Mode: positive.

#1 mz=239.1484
81.0702 <5> C6H9+
89.0598 <100> C4H9O2+
105.0334 <23> C7H5O+
133.0863 <46> C6H13O3+
135.1171 <5>
154.0863 <25>
163.0755 <25>
171.1131 <8>
195.1236 <5> C8H19O5+ (C2H4O lost)
222.1256 <6>
223.9937 <4>
239.1490 <16> C10H23O6+ (precursor)
Interpretation: Likely pentaethylene glycol, OCCOCCOCCOCCOCCO or a close isomer (C10H22O6, [M+H]+). Class: Organooxygen compounds. Elutes at 0.9 min.
Structure candidates for C10H22O6 [M+H]+, most likely first: 43% pentaethylene glycol, OCCOCCOCCOCCOCCO | 57% something else

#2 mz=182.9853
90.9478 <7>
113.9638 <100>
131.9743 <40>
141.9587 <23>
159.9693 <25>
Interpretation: Likely inorganic or metal-containing ion. Elutes at 0.9 min.

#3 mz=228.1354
85.0397 <9> C3H5N2O+
96.0809 <4> C6H10N+
113.1074 <9> C6H13N2+
128.9507 <7>
141.1023 <71> C7H13N2O+ (C3H5NO2 lost)
163.9404 <18>
169.0973 <16> C8H13N2O2+ (C2H5NO lost)
181.9515 <7>
186.9555 <6>
211.1078 <100> C10H15N2O3+ (NH3 lost)
Interpretation: Likely formula C10H17N3O3 ([M+H]+, ion C10H18N3O3+). Class: Carboxylic acids and derivatives. Elutes at 0.9 min.
Structure candidates for C10H17N3O3 [M+H]+, most likely first: 39% Cordycedipeptide A, CCC(C)C1NC(=O)C(CC(N)=O)NC1=O | 20% CC(C)CC1NC(=O)C(CC(N)=O)NC1=O | 41% something else

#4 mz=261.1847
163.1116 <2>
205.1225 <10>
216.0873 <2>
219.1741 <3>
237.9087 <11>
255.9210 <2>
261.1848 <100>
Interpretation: Tentative composition C17H25O2+. The call may need more than this one scan. Elutes at 0.9 min.

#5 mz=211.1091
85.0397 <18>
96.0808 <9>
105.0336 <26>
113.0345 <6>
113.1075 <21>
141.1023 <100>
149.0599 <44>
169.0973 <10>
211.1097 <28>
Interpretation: Low-mass fragments fit 169.0973 C8H13N2O2+, 141.1023 C7H13N2O+, 113.1075 C6H13N2+, 113.0345 C4H5N2O2+, 96.0808 C6H10N+, 85.0397 C3H5N2O+. Elutes at 0.9 min.

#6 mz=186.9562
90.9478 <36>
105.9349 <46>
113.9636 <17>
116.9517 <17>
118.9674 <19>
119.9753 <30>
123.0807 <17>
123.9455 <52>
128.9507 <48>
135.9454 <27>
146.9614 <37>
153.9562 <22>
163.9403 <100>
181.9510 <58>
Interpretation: Likely inorganic or metal-containing ion. Elutes at 0.9 min.

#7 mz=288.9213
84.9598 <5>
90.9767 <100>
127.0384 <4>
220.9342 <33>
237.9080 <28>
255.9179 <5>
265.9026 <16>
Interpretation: Likely inorganic or metal-containing ion. Elutes at 0.9 min.

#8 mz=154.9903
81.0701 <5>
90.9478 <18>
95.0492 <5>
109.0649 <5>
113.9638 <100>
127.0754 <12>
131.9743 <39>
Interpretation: Probably not a sample metabolite as such: iron adduct ion, FeC4H7N2O+. Elutes at 0.9 min.

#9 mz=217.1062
79.0759 <3>
83.0493 <4> C5H7O+
89.0600 <3> C4H9O2+
101.0594 <4> C5H9O2+
111.0441 <33> C6H7O2+
129.0543 <5> C6H9O3+ (C4H8O2 lost)
129.0700 <5>
155.0704 <64> C8H11O3+ (C2H6O2 lost)
158.0293 <4>
173.0812 <48> C8H13O4+ (C2H4O lost)
175.1109 <4>
193.9472 <4>
199.0964 <4> C10H15O4+ (H2O lost)
217.1061 <100> C10H17O5+ (precursor)
Interpretation: Tentatively Lactone G (AA-DEG), O=C1CCCCC(=O)OCCOCCO1 or a related isomer (C10H16O5, [M+H]+). Elutes at 1.0 min.
Structure candidates for C10H16O5 [M+H]+, most likely first: 38% Lactone G (AA-DEG), O=C1CCCCC(=O)OCCOCCO1 | 62% something else

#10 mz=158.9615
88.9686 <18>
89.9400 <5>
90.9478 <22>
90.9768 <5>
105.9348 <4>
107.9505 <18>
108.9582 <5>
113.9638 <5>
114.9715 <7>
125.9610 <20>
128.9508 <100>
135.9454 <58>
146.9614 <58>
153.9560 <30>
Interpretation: Likely inorganic or metal-containing ion. Elutes at 1.0 min.

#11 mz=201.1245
86.0966 <100> C5H12N+
87.0554 <12> C3H7N2O+
109.0286 <44> C6H5O2+ (C3H12N2O lost)
113.9636 <15>
127.0391 <59> C6H7O3+ (C3H10N2 lost)
128.1072 <29> C7H14NO+ (C2H3NO2 lost)
131.9745 <21>
155.9748 <20>
156.1019 <13> C8H14NO2+ (CH3NO lost)
159.9702 <21>
173.1286 <89> C8H17N2O2+ (CO lost)
177.9564 <17>
183.1130 <18> C9H15N2O2+ (H2O lost)
201.1237 <85> C9H17N2O3+ (precursor)
Interpretation: Likely formula C9H16N2O3 ([M+H]+, ion C9H17N2O3+). This scan alone may not settle the call. Elutes at 1.0 min.
Structure candidates, most likely first: 27% CC(C)CC1N=C(O)C(CO)N=C1O as [M+H]+ | 12% Cyclo-(Ile-Ser), CCC(C)C1NC(=O)C(CO)NC1=O as [M+H]+ | 4% Serylleucine, CC(C)CC(NC(=O)C(N)CO)C(=O)O as [M+H-H2O]+ | 57% something else

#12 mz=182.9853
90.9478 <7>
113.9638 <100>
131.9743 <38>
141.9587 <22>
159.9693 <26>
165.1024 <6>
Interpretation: Likely inorganic or metal-containing ion. Elutes at 1.0 min.

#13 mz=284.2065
89.0598 <58> C4H9O2+
133.0860 <58> C6H13O3+
151.0967 <4> C6H15O4+
177.1122 <11>
239.1490 <100> C10H23O6+ (C2H7N lost)
Interpretation: Tentatively 3,6,9,12,15-Pentaoxaheptadecan-1-ol, CCOCCOCCOCCOCCOCCO (C12H26O6, [M+NH4]+). Elutes at 1.0 min.
Structure candidates for C12H26O6 [M+NH4]+, most likely first: 55% 3,6,9,12,15-Pentaoxaheptadecan-1-ol, CCOCCOCCOCCOCCOCCO | 45% something else

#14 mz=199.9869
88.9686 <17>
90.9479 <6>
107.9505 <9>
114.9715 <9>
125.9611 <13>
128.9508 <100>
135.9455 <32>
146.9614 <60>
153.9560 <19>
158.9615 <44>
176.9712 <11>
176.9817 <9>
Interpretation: Likely inorganic or metal-containing ion. Elutes at 1.0 min.

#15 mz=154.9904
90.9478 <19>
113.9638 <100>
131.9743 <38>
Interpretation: Probably not a sample metabolite as such: iron adduct ion, FeC4H7N2O+. Elutes at 1.0 min.

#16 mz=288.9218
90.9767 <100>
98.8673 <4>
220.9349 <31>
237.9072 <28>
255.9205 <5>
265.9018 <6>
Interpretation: Likely inorganic or metal-containing ion. Elutes at 1.0 min.

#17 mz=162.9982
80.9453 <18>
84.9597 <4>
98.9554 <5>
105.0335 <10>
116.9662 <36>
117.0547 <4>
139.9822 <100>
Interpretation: Likely inorganic or metal-containing ion. Elutes at 1.0 min.

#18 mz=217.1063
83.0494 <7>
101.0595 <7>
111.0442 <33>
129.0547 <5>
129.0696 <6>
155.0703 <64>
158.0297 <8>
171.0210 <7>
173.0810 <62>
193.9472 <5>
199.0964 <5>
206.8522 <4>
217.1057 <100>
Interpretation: Formula candidates: C10H17O5+, score 0.73. Top candidate: [M+H]+ of C10H16O5. If C10H17O5+: peaks explained: 199.0964 C10H15O4+, 173.0810 C8H13O4+, 155.0703 C8H11O3+, 129.0547 C6H9O3+, 111.0442 C6H7O2+, 101.0595 C5H9O2+, 83.0494 C5H7O+. Elutes at 1.0 min.

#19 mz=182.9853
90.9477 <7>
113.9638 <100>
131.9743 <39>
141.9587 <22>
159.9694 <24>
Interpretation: Likely inorganic or metal-containing ion. Elutes at 1.1 min.

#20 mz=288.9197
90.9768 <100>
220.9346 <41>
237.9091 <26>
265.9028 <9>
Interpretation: Likely inorganic or metal-containing ion. Elutes at 1.1 min.

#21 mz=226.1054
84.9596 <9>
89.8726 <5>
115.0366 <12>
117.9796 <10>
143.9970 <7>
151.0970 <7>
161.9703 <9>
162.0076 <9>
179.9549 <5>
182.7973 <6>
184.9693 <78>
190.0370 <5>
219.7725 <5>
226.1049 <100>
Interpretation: Tentative composition C9H17NNaO4+. This ion alone may not settle the call. Elutes at 1.1 min.

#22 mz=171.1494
83.0857 <13> C6H11+ (C3H8N2O lost)
86.0964 <10> C5H12N+ (C4H7NO lost)
88.9526 <60>
89.0710 <72> C3H9N2O+ (C6H10 lost)
97.0075 <14>
97.0647 <10> C6H9O+ (C3H10N2 lost)
100.1121 <10> C6H14N+ (C3H5NO lost)
106.9631 <10>
107.0854 <10> C8H11+ (CH8N2O lost)
125.0961 <10> C8H13O+ (CH6N2 lost)
126.0913 <6> C7H12NO+ (C2H7N lost)
130.0079 <14>
148.0186 <31>
171.1493 <100> C9H19N2O+ (precursor)
Interpretation: Likely formula C9H18N2O ([M+H]+, ion C9H19N2O+). Elutes at 1.1 min.
Structure candidates for C9H18N2O [M+H]+, most likely first: 36% 3-Cyclohexyl-1,1-dimethylurea, CN(C)C(=O)NC1CCCCC1 | 64% something else

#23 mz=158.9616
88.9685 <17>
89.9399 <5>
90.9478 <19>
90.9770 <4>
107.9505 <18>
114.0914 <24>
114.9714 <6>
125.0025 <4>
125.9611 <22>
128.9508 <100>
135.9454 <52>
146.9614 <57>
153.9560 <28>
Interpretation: Likely inorganic or metal-containing ion. Elutes at 1.1 min.

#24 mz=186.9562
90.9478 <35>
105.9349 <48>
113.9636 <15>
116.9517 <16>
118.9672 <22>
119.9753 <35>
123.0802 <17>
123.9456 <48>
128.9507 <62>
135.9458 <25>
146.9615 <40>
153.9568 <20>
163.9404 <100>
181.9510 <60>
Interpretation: Likely inorganic or metal-containing ion. Elutes at 1.1 min.

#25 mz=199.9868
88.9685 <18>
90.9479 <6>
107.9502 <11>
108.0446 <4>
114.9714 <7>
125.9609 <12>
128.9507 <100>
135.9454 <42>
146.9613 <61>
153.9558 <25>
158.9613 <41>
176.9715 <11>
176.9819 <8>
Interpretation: Likely inorganic or metal-containing ion. Elutes at 1.1 min.

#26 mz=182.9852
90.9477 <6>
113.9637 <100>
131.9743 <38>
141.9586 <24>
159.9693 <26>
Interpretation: Likely inorganic or metal-containing ion. Elutes at 1.1 min.

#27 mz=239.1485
89.0598 <100> C4H9O2+
90.9769 <8>
105.0333 <17> C7H5O+
123.0803 <4> C8H11O+
133.0859 <56> C6H13O3+
163.0753 <8>
177.1129 <4> C8H17O4+ (C2H6O2 lost)
239.1487 <7> C10H23O6+ (precursor)
Interpretation: [M+H]+ of C10H22O6, probably pentaethylene glycol, OCCOCCOCCOCCOCCO. Class: Organooxygen compounds. Elutes at 1.2 min.
Structure candidates for C10H22O6 [M+H]+, most likely first: 86% pentaethylene glycol, OCCOCCOCCOCCOCCO | 14% something else

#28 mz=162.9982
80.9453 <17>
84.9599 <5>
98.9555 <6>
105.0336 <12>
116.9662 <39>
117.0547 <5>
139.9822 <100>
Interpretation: Likely inorganic or metal-containing ion. Elutes at 1.2 min.

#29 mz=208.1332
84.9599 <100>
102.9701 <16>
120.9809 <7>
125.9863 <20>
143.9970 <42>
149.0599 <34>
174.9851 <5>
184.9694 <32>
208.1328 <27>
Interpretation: Tentative composition C12H18NO2+. Some main peaks are unassigned, so the spectrum may be mixed. Elutes at 1.2 min.

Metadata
Sample origin: Amycolatopsis
Mass spectrometer: Q-Exactive
Preparation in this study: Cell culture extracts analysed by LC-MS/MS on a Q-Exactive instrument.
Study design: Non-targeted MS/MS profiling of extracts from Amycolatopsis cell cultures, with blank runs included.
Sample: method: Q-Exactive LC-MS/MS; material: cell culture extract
Data set: Amycolatopsis Extracts
Keywords: Amycolatopsis, LC-MS/MS, extracts
